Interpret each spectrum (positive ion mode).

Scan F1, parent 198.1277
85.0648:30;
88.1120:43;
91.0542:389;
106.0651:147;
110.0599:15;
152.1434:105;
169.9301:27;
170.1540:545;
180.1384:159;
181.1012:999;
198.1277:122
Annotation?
Likely Dibenzylamine, c1ccc(CNCc2ccccc2)cc1 (C14H15N, [M+H]+). Estimated probability 0.77. Eluted at 2195 s.
Annotated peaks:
  91.0542 C7H7+ benzyl/tropylium
  106.0651 C7H8N+ from *NCc1ccccc1
  181.1012 C14H13+ (NH3 lost)
  198.1277 precursor
Structure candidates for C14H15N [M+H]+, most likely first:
  Dibenzylamine, c1ccc(CNCc2ccccc2)cc1, p=0.77
  something else, p=0.23

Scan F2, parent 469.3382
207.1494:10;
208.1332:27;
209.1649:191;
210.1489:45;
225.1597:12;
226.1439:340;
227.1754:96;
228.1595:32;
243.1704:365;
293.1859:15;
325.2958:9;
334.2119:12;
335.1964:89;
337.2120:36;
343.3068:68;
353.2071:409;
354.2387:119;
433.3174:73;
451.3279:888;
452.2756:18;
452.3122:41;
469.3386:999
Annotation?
Likely formula C24H44N4O5 ([M+H]+, ion C24H45N4O5+). Estimated probability 0.81. Eluted at 1894 s.
Annotated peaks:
  209.1649 C12H21N2O+
  210.1489 C12H20NO2+
  226.1439 C12H20NO3+
  227.1754 C12H23N2O2+
  243.1704 C12H23N2O3+
  337.2120 C18H29N2O4+ (C6H16N2O lost)
  343.3068 C18H39N4O2+ (C6H6O3 lost)
  353.2071 C18H29N2O5+ (C6H16N2 lost)
  354.2387 C18H32N3O4+ (C6H13NO lost)
  433.3174 C24H41N4O3+ (2 H2O lost)
  451.3279 C24H43N4O4+ (H2O lost)
  452.3122 C24H42N3O5+ (NH3 lost)
  469.3386 precursor
Structure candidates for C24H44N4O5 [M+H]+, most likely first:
  O=C1CCCCC(=O)NCCCCCCNC(=O)CC(O)CCC(=O)NCCCCCCN1 (in silico), p=0.09
  O=C1CCCCC(=O)NCCCCCCNC(=O)C(O)CCCC(=O)NCCCCCCN1 (in silico), p=0.03
  O=C1CCCCC(=O)NCCCCC(O)CNC(=O)CCCCC(=O)NCCCCCCN1 (in silico), p=0.03
  something else, p=0.85

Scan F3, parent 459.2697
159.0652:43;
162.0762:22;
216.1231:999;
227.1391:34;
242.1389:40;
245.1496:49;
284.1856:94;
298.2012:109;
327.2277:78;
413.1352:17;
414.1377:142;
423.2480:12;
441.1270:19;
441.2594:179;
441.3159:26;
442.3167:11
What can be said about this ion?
Losses from the precursor: H2O to 441.2594. Candidate ion formulas, none certain: C22H39N2O8+ 0.61. If right, neutral C22H38N2O8, [M+H]+. If C22H39N2O8+: main product ions: 441.2594 C22H37N2O7+, 327.2277 C17H31N2O4+, 298.2012 C16H28NO4+, 284.1856 C15H26NO4+, 245.1496 C11H21N2O4+, 242.1389 C12H20NO4+, 216.1231 C10H18NO4+, 159.0652 C7H11O4+. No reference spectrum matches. Eluted at 1924 s.

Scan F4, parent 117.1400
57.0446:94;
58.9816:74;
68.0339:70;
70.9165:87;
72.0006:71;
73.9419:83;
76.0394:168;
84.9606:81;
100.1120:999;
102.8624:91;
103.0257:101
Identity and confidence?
Formula: undetermined. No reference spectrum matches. Eluted at 1995 s.

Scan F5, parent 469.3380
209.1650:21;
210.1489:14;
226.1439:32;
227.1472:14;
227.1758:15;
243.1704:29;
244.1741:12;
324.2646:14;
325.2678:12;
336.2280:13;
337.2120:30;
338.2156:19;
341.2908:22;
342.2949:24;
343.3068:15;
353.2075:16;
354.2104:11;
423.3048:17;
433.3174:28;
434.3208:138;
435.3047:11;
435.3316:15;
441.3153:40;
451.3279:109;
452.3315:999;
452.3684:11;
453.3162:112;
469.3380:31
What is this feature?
Ion formula C24H45N4O5+; adduct and structure open. This scan alone may not settle the call. Eluted at 1940 s.

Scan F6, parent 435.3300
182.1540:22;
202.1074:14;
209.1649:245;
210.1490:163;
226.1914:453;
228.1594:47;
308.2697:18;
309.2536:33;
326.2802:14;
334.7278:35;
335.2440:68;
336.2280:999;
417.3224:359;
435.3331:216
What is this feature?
Best ion formula, uncertain: C24H43N4O3+. Possibly formed in the source. Estimated probability 0.76. Eluted at 2099 s.
Annotated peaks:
  209.1649 C12H21N2O+
  210.1490 C12H20NO2+
  226.1914 C12H24N3O+
  228.1594 C12H22NO3+
  335.2440 C18H31N4O2+ (C6H12O lost)
  336.2280 C18H30N3O3+ (C6H13N lost)
  417.3224 C24H41N4O2+ (H2O lost)
  435.3331 precursor

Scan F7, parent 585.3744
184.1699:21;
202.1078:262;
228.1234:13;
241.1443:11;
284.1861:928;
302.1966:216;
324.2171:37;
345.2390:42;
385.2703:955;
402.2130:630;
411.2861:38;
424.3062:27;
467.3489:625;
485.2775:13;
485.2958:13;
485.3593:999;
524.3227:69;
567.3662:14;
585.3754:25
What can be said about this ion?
Best ion formula, uncertain: C30H53N2O9+. Estimated probability 0.55. Eluted at 1779 s.
Annotated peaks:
  202.1078 C9H16NO4+
  284.1861 C15H26NO4+
  302.1966 C15H28NO5+
  345.2390 C17H33N2O5+
  385.2703 C20H37N2O5+
  402.2130 C19H32NO8+ (C11H21NO lost)
  467.3489 C26H47N2O5+ (C4H6O4 lost)
  485.3593 C26H49N2O6+ (C4H4O3 lost)
  524.3227 C28H46NO8+ (C2H7NO lost)
  585.3754 precursor

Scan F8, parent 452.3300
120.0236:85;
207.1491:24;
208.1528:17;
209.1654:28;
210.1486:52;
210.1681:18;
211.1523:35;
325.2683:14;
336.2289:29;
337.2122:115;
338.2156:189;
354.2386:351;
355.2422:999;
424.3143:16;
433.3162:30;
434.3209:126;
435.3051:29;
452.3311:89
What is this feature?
Losses from the precursor: H2O to 434.3209. Candidate ion formulas, none certain: C25H46N3O2S+ 0.36. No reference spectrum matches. Eluted at 2058 s.

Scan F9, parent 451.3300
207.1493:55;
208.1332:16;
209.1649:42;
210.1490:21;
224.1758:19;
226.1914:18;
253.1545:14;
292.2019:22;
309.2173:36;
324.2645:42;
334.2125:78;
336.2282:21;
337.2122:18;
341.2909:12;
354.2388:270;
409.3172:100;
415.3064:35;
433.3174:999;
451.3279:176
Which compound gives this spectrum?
Best ion formula, uncertain: C24H43N4O4+. Estimated probability 0.61. Eluted at 1808 s.
Annotated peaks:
  207.1493 C12H19N2O+
  209.1649 C12H21N2O+
  324.2645 C18H34N3O2+ (C6H9NO2 lost)
  334.2125 C18H28N3O3+ (C6H15NO lost)
  354.2388 C18H32N3O4+ (C6H11N lost)
  409.3172 C22H41N4O3+ (C2H2O lost)
  433.3174 C24H41N4O3+ (H2O lost)
  451.3279 precursor
Structure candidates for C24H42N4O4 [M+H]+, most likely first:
  O=C1CCCCC(=O)NCCCCCCNC(=O)CCCCC(=O)NCCCCC=CN1 (in silico), p=0.12
  something else, p=0.88

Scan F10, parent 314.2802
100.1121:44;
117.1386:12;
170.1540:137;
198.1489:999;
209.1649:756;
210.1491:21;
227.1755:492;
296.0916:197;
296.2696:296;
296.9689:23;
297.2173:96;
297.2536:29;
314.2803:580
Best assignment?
Likely formula C17H35N3O2 ([M+H]+, ion C17H36N3O2+). Estimated probability 0.86. Eluted at 2227 s.
Annotated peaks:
  100.1121 C6H14N+
  170.1540 C10H20NO+ (C7H16N2O lost)
  198.1489 C11H20NO2+ (C6H16N2 lost)
  227.1755 C12H23N2O2+ (C5H13N lost)
  296.2696 C17H34N3O+ (H2O lost)
  314.2803 precursor
Structure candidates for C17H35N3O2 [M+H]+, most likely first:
  CCCCCNC(=O)CCCCC(=O)NCCCCCCN (in silico), p=0.19
  something else, p=0.81

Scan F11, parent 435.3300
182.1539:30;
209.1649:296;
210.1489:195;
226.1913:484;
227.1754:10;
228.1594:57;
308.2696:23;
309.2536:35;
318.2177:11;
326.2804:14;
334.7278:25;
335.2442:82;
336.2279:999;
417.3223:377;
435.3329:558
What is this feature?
Candidate ion formulas, none certain: C24H43N4O3+ 0.55. If right, neutral C24H42N4O3, [M+H]+. If C24H43N4O3+: fragments: 417.3223 C24H41N4O2+, 336.2279 C18H30N3O3+, 335.2442 C18H31N4O2+, 228.1594 C12H22NO3+, 226.1913 C12H24N3O+, 210.1489 C12H20NO2+, 209.1649 C12H21N2O+. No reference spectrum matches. Eluted at 2166 s.

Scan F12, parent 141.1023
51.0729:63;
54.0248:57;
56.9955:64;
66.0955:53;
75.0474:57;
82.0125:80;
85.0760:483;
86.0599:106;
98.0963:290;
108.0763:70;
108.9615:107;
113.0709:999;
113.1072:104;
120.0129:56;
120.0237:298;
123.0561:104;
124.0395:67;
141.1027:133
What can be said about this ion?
Losses from the precursor: CO to 113.1072, C2H4 to 113.0709, HNCO to 98.0963. Candidate ion formulas, none certain: C7H13N2O+ 0.25. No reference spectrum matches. Eluted at 1811 s.

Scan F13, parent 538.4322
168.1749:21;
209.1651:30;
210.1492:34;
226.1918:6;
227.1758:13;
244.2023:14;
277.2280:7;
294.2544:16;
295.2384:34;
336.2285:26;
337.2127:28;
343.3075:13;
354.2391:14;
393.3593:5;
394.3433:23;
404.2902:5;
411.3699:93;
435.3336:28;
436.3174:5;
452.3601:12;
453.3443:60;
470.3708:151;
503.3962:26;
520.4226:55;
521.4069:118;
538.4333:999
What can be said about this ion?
Likely formula C29H55N5O4 ([M+H]+, ion C29H56N5O4+). Estimated probability 0.86. Eluted at 2208 s.
Annotated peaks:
  168.1749 C11H22N+
  209.1651 C12H21N2O+
  210.1492 C12H20NO2+
  227.1758 C12H23N2O2+
  244.2023 C12H26N3O2+
  277.2280 C17H29N2O+
  294.2544 C17H32N3O+
  295.2384 C17H31N2O2+
  336.2285 C18H30N3O3+
  337.2127 C18H29N2O4+
  343.3075 C18H39N4O2+ (C11H17NO2 lost)
  354.2391 C18H32N3O4+ (C11H24N2 lost)
  394.3433 C23H44N3O2+ (C6H12N2O2 lost)
  411.3699 C23H47N4O2+ (C6H9NO2 lost)
  435.3336 C24H43N4O3+ (C5H13NO lost)
  452.3601 C24H46N5O3+ (C5H10O lost)
  453.3443 C24H45N4O4+ (C5H11N lost)
  470.3708 C24H48N5O4+ (C5H8 lost)
  503.3962 C29H51N4O3+ (H2O + NH3 lost)
  520.4226 C29H54N5O3+ (H2O lost)
  521.4069 C29H53N4O4+ (NH3 lost)
  538.4333 precursor

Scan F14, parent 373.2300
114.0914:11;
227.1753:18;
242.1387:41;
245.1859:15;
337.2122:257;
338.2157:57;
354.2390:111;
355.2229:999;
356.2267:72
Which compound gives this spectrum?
Likely formula C18H32N2O6 ([M+H]+, ion C18H33N2O6+). Estimated probability 0.98. Eluted at 1884 s.
Annotated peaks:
  242.1387 C12H20NO4+ (C6H13NO2 lost)
  337.2122 C18H29N2O4+ (2 H2O lost)
  355.2229 C18H31N2O5+ (H2O lost)
Structure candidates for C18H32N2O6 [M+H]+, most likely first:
  O=C(O)CCCCC(=O)NCCCCCCNC(=O)CCCCC(=O)O, p=0.23
  O=C(O)CCCCCNC(=O)CCCCCNC(=O)CCCCC(=O)O (in silico), p=0.13
  something else, p=0.64

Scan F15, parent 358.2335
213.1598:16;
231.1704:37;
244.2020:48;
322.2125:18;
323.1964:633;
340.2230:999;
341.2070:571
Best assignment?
Likely formula C17H31N3O5 ([M+H]+, ion C17H32N3O5+). Estimated probability 0.87. Eluted at 1806 s.
Annotated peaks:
  244.2020 C12H26N3O2+ (C5H6O3 lost)
  323.1964 C17H27N2O4+ (H2O + NH3 lost)
  340.2230 C17H30N3O4+ (H2O lost)
  341.2070 C17H29N2O5+ (NH3 lost)

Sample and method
Source given for the study: environmental samples
Instrument: LTQ Orbitrap Velos Pro
Study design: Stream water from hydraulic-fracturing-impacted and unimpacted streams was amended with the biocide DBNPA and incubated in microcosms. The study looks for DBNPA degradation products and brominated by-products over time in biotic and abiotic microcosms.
This injection: health: hydraulic fracturing impacted; material: stream water; microcosm type: abiotic; treatment: DBNPA biocide; time: day 7; setting: Alex Branch stream
Title: The impacts of the biocide 2-2-dibromo-3-nitrilopropionamide on microbial community structure and degradation potential in streams impacted by hydraulic fracturing activity
